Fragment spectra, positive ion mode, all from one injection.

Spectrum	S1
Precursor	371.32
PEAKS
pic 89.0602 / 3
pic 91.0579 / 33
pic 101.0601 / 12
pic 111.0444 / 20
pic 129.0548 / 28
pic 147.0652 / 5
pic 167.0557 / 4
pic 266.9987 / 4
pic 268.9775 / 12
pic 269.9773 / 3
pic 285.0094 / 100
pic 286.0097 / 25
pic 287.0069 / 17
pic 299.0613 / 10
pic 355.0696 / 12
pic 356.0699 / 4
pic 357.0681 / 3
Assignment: Reads as siloxane background ion. Retention 3855 s.

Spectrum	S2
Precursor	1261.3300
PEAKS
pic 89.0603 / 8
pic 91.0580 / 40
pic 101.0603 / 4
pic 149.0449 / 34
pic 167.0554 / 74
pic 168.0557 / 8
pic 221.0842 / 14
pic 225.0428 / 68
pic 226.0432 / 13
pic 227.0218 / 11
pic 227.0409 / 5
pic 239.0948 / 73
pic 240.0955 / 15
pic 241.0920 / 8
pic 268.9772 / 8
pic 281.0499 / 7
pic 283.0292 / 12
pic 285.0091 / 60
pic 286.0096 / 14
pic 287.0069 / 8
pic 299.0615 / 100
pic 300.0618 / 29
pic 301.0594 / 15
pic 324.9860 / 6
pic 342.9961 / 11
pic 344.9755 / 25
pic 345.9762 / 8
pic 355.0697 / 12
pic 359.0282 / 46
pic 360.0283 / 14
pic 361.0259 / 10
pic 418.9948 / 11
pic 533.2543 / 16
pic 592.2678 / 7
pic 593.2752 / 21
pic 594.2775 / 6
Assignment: Reads as siloxane background ion. Retention 3857 s.

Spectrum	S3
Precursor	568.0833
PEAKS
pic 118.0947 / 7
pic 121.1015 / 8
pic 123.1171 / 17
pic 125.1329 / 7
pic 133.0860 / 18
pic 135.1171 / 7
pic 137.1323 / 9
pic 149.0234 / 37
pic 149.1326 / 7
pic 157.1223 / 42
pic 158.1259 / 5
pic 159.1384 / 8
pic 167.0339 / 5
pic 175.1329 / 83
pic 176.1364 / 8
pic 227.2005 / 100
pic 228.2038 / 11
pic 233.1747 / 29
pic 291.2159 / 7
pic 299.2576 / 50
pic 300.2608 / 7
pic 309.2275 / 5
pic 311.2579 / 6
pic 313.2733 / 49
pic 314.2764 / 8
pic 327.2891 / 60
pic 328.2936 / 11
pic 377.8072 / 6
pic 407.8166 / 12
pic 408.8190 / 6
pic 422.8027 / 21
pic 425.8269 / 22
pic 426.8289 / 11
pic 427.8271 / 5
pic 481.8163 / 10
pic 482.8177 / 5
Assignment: Fragments with one fitting formula: 159.1384 C9H19O2+, 149.1326 C11H17+, 135.1171 C10H15+, 125.1329 C9H17+, 123.1171 C9H15+, 121.1015 C9H13+. Formula: undetermined. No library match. Retention 3858 s.

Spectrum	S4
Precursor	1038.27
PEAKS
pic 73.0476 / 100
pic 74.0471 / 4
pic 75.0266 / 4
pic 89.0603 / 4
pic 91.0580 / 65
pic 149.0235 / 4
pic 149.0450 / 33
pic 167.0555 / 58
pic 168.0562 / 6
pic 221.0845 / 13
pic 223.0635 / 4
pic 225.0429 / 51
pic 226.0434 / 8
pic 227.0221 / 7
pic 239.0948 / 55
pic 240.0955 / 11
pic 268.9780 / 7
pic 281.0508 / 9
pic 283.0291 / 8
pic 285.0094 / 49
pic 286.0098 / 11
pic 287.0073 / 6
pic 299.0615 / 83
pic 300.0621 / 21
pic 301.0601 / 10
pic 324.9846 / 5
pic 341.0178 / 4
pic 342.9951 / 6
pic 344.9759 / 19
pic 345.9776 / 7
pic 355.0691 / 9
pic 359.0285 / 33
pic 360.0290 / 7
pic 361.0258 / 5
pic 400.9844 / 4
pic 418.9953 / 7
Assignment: Reads as siloxane background ion. Retention 3860 s.

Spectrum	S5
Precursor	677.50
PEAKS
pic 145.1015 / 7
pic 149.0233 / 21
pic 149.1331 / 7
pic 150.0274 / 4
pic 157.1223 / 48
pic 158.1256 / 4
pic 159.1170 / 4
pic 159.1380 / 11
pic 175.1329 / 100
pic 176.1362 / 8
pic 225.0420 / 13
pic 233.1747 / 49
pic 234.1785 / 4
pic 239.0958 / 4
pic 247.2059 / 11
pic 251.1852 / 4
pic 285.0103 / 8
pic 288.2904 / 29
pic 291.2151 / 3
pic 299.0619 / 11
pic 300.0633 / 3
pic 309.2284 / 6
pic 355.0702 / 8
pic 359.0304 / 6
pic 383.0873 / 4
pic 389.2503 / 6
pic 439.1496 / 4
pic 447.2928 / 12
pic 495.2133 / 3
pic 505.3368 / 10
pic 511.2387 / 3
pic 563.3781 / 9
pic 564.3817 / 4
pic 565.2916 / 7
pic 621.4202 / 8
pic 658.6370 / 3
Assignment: Fragments with one fitting formula: 149.1331 C11H17+, 145.1015 C11H13+. Formula: undetermined. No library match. Retention 3861 s.

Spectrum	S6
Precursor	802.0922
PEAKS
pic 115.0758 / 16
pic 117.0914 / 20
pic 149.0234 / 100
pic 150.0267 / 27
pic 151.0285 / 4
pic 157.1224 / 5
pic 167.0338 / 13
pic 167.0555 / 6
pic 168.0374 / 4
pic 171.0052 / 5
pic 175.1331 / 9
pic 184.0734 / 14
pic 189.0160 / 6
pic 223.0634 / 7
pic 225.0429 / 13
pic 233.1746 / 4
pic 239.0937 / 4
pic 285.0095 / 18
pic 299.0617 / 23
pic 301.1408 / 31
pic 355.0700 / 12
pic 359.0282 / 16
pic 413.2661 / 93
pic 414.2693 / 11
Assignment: Fragments with one fitting formula: 117.0914 C6H13O2+, 115.0758 C6H11O2+. Formula: undetermined. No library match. Retention 3862 s.

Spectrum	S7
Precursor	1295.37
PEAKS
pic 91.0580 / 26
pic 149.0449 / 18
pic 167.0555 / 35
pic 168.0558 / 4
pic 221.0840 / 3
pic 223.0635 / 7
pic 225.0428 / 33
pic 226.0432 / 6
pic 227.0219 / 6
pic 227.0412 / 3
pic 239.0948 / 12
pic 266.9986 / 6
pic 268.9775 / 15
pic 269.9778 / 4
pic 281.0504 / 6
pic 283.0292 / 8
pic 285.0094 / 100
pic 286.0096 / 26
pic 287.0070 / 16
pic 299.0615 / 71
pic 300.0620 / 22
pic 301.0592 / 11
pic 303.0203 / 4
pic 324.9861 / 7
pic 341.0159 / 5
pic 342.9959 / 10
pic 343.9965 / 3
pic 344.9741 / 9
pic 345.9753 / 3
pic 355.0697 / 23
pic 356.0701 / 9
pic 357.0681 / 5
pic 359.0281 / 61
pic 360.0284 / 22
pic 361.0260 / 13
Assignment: Reads as siloxane background ion. Retention 3864 s.

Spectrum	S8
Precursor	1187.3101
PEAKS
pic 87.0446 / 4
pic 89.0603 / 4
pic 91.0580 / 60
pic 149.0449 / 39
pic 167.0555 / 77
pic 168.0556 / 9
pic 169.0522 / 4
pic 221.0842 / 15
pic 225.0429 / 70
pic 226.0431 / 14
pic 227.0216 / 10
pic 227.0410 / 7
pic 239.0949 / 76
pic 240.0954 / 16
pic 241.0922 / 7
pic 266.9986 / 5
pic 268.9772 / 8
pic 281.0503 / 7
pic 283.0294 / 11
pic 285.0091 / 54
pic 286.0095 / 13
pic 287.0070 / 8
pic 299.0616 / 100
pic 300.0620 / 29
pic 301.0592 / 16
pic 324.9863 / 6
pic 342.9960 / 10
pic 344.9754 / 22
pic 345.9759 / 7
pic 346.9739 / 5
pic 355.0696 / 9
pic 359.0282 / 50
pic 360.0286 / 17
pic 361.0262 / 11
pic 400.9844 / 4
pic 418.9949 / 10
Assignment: Reads as siloxane background ion. Retention 3865 s.

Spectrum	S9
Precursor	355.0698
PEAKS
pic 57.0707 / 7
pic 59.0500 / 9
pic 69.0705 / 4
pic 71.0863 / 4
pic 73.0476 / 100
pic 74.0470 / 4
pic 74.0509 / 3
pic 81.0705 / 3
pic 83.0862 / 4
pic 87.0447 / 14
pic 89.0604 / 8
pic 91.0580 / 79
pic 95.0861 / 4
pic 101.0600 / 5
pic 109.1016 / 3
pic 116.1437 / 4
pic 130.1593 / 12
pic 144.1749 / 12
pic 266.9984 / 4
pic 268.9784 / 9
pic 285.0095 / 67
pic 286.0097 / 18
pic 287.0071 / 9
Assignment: Reads as siloxane background ion. Retention 3865 s.

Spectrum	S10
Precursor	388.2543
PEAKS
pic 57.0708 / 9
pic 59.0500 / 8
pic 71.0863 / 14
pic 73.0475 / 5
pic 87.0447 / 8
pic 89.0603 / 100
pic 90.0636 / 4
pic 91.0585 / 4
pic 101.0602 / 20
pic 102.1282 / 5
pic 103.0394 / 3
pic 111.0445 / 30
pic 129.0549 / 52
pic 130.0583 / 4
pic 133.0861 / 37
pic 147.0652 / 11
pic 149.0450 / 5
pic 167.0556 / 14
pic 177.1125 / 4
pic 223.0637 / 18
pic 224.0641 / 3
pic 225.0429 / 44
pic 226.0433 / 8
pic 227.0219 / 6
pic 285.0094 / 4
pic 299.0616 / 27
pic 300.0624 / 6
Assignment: Fragments with one fitting formula: 129.0549 C6H9O3+, 111.0445 C6H7O2+, 102.1282 C6H16N+, 101.0602 C5H9O2+, 89.0603 C4H9O2+, 87.0447 C4H7O2+, 71.0863 C5H11+, 59.0500 C3H7O+. Often a marker: 89.0603 (polyethylene glycol unit); isomers are possible. Formula: undetermined. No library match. Retention 3865 s.

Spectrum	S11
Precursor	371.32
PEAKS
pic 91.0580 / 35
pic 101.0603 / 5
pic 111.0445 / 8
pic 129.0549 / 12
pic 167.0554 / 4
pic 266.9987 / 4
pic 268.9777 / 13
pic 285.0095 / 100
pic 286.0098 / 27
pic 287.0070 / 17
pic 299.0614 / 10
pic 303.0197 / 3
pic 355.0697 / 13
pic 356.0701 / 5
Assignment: Reads as siloxane background ion. A better scan would help confirm this. Retention 3866 s.

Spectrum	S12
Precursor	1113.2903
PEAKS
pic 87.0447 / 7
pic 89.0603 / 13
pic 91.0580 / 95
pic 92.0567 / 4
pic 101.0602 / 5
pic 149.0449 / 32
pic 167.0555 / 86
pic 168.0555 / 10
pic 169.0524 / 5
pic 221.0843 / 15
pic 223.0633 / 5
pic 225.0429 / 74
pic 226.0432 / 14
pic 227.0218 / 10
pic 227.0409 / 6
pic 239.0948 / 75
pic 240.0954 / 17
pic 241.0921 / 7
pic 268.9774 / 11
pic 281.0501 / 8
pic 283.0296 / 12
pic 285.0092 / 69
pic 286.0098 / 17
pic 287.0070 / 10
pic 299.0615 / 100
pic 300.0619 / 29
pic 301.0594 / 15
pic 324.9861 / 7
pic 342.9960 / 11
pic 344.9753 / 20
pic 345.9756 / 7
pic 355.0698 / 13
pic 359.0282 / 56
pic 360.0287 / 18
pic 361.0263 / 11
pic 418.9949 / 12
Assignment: Reads as siloxane background ion. Retention 3866 s.

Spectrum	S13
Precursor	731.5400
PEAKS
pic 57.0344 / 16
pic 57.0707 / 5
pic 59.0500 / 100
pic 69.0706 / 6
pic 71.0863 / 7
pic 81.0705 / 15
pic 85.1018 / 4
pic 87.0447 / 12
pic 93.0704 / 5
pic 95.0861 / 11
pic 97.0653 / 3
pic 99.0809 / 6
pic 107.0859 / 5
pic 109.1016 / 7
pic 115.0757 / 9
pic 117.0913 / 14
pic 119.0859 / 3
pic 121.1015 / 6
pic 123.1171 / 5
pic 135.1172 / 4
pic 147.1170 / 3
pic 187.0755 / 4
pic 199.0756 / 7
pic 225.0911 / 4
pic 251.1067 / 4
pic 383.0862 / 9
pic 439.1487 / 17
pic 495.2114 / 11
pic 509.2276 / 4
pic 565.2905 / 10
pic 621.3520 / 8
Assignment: Fragments with one fitting formula: 121.1015 C9H13+, 117.0913 C6H13O2+, 115.0757 C6H11O2+, 109.1016 C8H13+, 99.0809 C6H11O+, 95.0861 C7H11+, 93.0704 C7H9+, 87.0447 C4H7O2+, 81.0705 C6H9+, 71.0863 C5H11+, 69.0706 C5H9+, 59.0500 C3H7O+. Formula: undetermined. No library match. Retention 3868 s.

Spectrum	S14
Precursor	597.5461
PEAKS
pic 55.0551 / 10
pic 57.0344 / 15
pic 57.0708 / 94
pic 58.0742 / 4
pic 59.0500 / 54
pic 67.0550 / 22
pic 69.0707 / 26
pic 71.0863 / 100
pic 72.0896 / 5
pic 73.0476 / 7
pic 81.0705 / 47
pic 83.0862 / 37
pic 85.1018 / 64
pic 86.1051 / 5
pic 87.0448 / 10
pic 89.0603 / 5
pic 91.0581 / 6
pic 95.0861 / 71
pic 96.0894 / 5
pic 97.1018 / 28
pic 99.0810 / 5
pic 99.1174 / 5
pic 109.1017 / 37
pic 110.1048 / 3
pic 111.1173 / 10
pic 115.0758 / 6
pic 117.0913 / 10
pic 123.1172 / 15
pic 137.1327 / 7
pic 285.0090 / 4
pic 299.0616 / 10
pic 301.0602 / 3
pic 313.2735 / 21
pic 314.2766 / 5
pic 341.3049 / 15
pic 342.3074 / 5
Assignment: Fragments with one fitting formula: 137.1327 C10H17+, 123.1172 C9H15+, 117.0913 C6H13O2+, 115.0758 C6H11O2+, 111.1173 C8H15+, 109.1017 C8H13+, 99.0810 C6H11O+, 97.1018 C7H13+, 95.0861 C7H11+, 87.0448 C4H7O2+, 85.1018 C6H13+, 83.0862 C6H11+, 81.0705 C6H9+, 71.0863 C5H11+, 69.0707 C5H9+, 67.0550 C5H7+, 59.0500 C3H7O+. Formula: undetermined. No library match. Retention 3869 s.

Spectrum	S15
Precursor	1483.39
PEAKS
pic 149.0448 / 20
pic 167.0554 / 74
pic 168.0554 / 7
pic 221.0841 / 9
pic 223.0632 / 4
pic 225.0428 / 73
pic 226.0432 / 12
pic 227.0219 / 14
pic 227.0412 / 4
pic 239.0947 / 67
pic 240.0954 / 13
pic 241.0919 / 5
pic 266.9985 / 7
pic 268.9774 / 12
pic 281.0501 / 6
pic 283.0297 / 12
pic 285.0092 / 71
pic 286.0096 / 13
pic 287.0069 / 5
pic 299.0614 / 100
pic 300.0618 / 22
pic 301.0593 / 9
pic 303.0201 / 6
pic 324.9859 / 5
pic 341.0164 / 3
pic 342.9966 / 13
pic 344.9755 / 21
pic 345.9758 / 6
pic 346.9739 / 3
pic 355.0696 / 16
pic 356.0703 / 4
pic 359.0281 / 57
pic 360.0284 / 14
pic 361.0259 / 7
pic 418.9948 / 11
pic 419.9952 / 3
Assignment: Reads as siloxane background ion. Retention 3869 s.

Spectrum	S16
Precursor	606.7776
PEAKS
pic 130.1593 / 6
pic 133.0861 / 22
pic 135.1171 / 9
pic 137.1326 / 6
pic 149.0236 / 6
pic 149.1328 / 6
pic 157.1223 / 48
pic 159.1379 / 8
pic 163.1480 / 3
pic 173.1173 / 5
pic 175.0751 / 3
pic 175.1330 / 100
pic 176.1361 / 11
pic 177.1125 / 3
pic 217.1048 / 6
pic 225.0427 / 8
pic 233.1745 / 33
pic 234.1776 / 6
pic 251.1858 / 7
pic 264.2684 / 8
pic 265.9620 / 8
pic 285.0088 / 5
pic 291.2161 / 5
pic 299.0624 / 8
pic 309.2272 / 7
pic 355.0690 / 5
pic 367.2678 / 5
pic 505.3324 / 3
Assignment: Fragments with one fitting formula: 149.1328 C11H17+, 137.1326 C10H17+, 135.1171 C10H15+, 130.1593 C8H20N+. Formula: undetermined. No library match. Retention 3869 s.

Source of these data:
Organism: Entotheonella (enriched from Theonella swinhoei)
Mass spectrometer: Q Exactive
Study: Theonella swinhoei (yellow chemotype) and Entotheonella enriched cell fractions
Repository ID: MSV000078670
